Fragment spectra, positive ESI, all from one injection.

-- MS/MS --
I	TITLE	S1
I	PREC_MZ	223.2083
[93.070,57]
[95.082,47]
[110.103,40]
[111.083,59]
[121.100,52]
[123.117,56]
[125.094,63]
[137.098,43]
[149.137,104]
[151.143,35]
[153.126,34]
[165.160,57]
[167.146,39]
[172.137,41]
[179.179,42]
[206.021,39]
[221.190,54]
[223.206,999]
Ion formula probably C15H27O+. This scan alone may not settle the call. tR 535 s.

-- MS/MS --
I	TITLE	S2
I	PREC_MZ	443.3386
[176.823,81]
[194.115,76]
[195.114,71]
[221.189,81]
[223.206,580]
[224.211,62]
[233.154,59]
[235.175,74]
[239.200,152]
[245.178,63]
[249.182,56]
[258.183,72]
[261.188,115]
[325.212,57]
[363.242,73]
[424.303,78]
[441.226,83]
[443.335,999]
Ion formula probably C23H48NaO6+. Another ion of the same compound would help confirm this. tR 511 s.
Fragment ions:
- 443.335: precursor
- 223.206: C15H27O+

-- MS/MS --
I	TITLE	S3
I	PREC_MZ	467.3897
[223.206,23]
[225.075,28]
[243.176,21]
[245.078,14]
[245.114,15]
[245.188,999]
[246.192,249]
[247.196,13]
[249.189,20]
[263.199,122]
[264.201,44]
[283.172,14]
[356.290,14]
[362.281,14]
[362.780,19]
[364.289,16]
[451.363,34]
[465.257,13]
Ion formula probably C30H52NaO2+. This scan alone may not settle the call. tR 504 s.

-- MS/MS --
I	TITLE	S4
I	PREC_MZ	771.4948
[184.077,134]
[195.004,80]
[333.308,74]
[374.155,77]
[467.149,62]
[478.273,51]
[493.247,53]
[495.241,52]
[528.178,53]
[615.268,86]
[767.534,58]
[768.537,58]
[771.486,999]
A weak lead: PS 34:5, C40H68NO10P, [M+NH4]+. tR 478 s.
Fragment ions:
- 771.486: precursor
- 333.308: C18H41N2O3+
- 184.077: C12H10NO+

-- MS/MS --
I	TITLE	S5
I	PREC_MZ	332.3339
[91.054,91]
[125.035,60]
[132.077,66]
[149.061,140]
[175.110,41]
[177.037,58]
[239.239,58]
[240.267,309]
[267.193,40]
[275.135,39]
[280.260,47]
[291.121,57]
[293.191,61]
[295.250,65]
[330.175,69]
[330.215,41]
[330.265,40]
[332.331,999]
Likely Benzyl-dimethyl-tetradecylammonium, CCCCCCCCCCCCCC[N+](C)(C)Cc1ccccc1 or a close isomer (C23H42N, [M]+). tR 482 s.

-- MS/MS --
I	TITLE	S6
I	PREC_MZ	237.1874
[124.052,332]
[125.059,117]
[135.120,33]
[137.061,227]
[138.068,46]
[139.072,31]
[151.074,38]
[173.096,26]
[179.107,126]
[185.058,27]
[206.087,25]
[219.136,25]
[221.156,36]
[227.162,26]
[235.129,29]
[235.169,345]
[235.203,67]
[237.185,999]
Likely formula C15H24O2 ([M+H]+, ion C15H25O2+). tR 468 s.
Possible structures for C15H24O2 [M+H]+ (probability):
- CCCCCCCCCc1cc(=O)cc(C)o1 (in silico) (0.05)
- 4-methyl-6-nonylpyran-2-one, CCCCCCCCCc1cc(C)cc(=O)o1 (0.05)
- none of these (0.90)
Fragment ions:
- 237.185: precursor
- 221.156: C14H21O2+ loss of CH4
- 179.107: C11H15O2+ loss of C4H10
- 151.074: C9H11O2+ loss of C6H14
- 137.061: C8H9O2+
- 125.059: C7H9O2+

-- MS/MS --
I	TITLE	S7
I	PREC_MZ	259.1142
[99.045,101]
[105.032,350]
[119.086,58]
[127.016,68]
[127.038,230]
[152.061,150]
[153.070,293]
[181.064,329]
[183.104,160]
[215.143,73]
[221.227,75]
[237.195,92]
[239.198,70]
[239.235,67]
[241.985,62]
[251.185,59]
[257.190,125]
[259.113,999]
Ion formula probably C19H15O+. This scan alone may not settle the call. tR 474 s.

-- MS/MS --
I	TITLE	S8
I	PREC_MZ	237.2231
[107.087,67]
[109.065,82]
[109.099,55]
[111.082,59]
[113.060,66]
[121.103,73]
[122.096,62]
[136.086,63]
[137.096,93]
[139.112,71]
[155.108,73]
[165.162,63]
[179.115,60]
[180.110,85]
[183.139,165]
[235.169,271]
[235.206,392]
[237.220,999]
Ion formula probably C16H29O+. tR 523 s.

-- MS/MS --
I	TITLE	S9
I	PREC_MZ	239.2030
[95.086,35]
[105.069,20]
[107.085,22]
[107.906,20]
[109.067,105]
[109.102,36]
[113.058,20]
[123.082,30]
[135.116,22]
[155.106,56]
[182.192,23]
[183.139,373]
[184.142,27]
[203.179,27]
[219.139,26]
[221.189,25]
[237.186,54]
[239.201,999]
Ion formula probably C15H27O2+. tR 502 s.
Fragment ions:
- 239.201: precursor
- 221.189: C15H25O+ loss of H2O
- 203.179: C15H23+ loss of 2 H2O
- 183.139: C11H19O2+ loss of C4H8
- 155.106: C9H15O2+ loss of C6H12
- 135.116: C10H15+
- 123.082: C8H11O+
- 113.058: C6H9O2+
- 109.102: C8H13+
- 109.067: C7H9O+
- 107.085: C8H11+
- 105.069: C8H9+
- 95.086: C7H11+

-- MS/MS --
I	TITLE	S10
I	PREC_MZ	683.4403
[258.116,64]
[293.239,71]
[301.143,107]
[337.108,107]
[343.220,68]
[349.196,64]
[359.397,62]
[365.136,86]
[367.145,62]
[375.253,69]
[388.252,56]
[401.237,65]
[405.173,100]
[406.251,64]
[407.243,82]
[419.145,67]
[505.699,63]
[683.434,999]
Ion formula probably C35H64NaO11+. Another ion of the same compound would help confirm this. tR 476 s.

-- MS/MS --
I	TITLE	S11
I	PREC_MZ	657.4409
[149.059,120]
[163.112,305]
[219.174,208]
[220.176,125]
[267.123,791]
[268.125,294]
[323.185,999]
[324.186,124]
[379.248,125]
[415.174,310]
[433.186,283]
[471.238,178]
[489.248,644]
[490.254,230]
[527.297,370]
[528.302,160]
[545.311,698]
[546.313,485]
Tentatively CC(C)(C)c1cc(CCC(=O)OCC(CO)(CO)COC(=O)CCc2cc(C(C)(C)C)c(O)c(C(C)(C)C)c2)cc(C(C)(C)C)c1O (C39H60O8, [M+H]+). tR 548 s.
Possible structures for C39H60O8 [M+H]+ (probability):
- CC(C)(C)c1cc(CCC(=O)OCC(CO)(CO)COC(=O)CCc2cc(C(C)(C)C)c(O)c(C(C)(C)C)c2)cc(C(C)(C)C)c1O (0.57)
- CC(C)(C)c1cc(CCC(=O)OCC(C)(COC(=O)CCc2cc(C(C)(C)C)c(O)c(C(C)(C)C)c2)C(O)O)cc(C(C)(C)C)c1O (0.04)
- none of these (0.39)
Fragment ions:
- 545.311: C31H45O8+
- 527.297: C31H43O7+
- 489.248: C27H37O8+
- 471.238: C27H35O7+
- 433.186: C23H29O8+
- 415.174: C23H27O7+
- 379.248: C22H35O5+
- 323.185: C18H27O5+
- 267.123: C14H19O5+
- 219.174: C15H23O+
- 163.112: C11H15O+
- 149.059: C9H9O2+

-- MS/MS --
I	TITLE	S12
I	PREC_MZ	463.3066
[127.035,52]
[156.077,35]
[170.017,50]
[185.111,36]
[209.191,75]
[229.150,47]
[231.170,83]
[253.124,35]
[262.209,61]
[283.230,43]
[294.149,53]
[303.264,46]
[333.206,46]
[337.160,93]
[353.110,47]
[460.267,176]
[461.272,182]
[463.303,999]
Ion formula probably C27H43O6+. This scan alone may not settle the call. tR 480 s.

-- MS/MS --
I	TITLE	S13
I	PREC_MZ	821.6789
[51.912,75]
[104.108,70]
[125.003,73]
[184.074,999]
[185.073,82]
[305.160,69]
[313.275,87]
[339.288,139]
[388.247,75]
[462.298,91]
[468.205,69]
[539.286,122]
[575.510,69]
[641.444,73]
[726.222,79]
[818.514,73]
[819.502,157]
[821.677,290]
A weak lead: PC 37:0, C45H90NO8P, [M+NH4]+. tR 514 s.
Fragment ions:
- 821.677: precursor
- 339.288: C21H39O3+
- 104.108: C5H14NO+

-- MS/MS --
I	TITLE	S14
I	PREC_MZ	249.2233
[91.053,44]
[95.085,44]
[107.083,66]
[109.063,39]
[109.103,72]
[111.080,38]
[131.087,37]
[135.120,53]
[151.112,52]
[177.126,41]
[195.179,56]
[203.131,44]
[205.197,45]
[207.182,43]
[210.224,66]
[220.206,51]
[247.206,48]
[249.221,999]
Ion formula probably C17H29O+. This scan alone may not settle the call. tR 540 s.
Fragment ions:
- 249.221: precursor
- 205.197: C15H25+ loss of C2H4O
- 177.126: C12H17O+ loss of C5H12
- 151.112: C10H15O+ loss of C7H14
- 131.087: C10H11+
- 111.080: C7H11O+
- 109.103: C8H13+
- 109.063: C7H9O+
- 95.085: C7H11+
- 91.053: C7H7+

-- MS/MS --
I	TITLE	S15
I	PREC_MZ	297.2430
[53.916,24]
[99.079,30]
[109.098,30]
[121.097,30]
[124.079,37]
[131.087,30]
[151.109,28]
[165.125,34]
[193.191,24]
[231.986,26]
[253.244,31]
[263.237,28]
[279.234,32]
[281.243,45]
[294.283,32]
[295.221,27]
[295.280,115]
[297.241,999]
Ion formula probably C18H33O3+. tR 501 s.

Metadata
Species: Cyanobacteria
Instrument: maXis
Preparation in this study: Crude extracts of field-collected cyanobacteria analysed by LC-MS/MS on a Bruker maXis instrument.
Method: maXis LC-MS/MS
Material: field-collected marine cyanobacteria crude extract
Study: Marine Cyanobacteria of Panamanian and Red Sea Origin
Tags: cyanobacteria
